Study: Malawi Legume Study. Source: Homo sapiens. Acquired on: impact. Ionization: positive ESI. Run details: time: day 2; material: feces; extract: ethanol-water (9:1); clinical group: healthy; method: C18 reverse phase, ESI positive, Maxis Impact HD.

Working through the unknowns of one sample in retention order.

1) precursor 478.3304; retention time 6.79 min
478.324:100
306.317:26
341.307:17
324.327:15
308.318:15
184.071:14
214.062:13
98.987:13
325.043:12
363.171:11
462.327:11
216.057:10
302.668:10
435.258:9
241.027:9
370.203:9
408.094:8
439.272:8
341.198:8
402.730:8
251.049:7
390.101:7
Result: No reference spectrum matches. Formula candidates: C24H49NO6P+, score 0.10.

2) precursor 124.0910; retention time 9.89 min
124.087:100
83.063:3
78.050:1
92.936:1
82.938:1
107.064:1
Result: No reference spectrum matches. No formula scored well. Precursor loses NH3 to 107.064, C2H6O to 78.050.

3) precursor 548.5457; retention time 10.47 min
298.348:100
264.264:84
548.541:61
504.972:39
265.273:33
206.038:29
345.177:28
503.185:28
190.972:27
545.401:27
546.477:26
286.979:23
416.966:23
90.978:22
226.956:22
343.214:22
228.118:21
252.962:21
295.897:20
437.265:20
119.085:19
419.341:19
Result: Tentative composition C36H70NO2+. This scan alone may not settle the call. Much of the strong signal is not assigned to this ion.
